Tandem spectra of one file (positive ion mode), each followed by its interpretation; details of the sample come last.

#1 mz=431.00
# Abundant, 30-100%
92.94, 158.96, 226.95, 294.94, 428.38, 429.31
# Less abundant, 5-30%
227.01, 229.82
Likely inorganic or metal-containing ion. Confidence 0.65. tR 417 s.

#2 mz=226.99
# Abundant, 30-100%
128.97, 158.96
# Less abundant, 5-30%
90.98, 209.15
Likely inorganic or metal-containing ion. Confidence 0.65. tR 480 s.

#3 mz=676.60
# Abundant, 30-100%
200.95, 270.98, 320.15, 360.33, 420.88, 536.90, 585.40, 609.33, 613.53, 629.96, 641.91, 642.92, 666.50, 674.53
Likely inorganic or metal-containing ion. Confidence 0.65. tR 489 s.

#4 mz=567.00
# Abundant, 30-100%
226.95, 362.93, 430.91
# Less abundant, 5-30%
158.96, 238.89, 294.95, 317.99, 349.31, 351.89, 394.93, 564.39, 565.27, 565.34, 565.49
Likely inorganic or metal-containing ion. Confidence 0.65. tR 492 s.

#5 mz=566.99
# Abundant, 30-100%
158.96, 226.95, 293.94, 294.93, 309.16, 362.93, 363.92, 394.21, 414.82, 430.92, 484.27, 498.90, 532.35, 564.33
Likely inorganic or metal-containing ion. Confidence 0.65. tR 496 s.

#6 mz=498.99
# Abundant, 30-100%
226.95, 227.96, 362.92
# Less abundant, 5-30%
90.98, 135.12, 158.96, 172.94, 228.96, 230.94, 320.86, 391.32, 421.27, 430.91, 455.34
Likely inorganic or metal-containing ion. Confidence 0.65. tR 504 s.

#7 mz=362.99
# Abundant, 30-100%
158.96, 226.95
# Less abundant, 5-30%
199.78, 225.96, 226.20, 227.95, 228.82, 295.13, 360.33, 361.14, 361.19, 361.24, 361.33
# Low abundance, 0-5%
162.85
Likely inorganic or metal-containing ion. Confidence 0.80. tR 544 s.

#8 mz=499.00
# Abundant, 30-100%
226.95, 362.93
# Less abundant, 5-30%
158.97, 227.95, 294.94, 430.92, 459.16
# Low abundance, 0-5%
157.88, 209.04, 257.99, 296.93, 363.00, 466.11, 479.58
Likely inorganic or metal-containing ion. Confidence 0.65. tR 548 s.

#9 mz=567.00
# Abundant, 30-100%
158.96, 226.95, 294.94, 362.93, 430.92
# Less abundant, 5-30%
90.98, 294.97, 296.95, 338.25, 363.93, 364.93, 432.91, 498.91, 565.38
Likely inorganic or metal-containing ion. Confidence 0.80. tR 551 s.

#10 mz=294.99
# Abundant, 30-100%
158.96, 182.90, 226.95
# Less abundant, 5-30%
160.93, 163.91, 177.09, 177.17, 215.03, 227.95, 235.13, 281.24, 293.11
Likely inorganic or metal-containing ion. Confidence 0.65. tR 556 s.

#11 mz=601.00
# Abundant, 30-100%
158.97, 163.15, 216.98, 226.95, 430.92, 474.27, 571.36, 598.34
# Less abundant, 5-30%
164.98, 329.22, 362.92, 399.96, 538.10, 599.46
Likely inorganic or metal-containing ion. Confidence 0.65. tR 558 s.

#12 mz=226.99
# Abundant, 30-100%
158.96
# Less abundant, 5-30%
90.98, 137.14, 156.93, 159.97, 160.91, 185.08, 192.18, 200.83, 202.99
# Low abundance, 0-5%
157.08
Likely inorganic or metal-containing ion. Confidence 0.65. tR 561 s.

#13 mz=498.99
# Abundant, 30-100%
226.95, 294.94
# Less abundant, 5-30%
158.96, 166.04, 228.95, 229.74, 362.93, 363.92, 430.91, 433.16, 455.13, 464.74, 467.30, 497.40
Likely inorganic or metal-containing ion. Confidence 0.65. tR 565 s.

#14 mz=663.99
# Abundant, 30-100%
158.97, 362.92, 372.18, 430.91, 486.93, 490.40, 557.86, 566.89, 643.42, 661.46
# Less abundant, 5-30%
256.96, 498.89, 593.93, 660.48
Likely inorganic or metal-containing ion. Confidence 0.65. tR 570 s.

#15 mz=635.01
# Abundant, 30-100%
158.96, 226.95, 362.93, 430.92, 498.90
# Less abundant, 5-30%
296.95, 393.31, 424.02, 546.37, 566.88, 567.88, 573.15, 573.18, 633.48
Likely inorganic or metal-containing ion. Confidence 0.65. tR 572 s.

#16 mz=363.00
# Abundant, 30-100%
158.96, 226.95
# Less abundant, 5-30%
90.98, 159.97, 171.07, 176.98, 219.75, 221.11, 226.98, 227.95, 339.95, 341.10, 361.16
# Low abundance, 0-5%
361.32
Likely inorganic or metal-containing ion. Confidence 0.65. tR 587 s.

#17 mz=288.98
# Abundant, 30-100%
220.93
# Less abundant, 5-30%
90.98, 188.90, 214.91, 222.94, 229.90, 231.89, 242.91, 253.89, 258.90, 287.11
Likely inorganic or metal-containing ion. Confidence 0.65. tR 599 s.

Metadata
Acquired on: maXis
Preparation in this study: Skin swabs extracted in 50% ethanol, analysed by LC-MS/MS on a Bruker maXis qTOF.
Sample: run type: standard; material: beauty product
Data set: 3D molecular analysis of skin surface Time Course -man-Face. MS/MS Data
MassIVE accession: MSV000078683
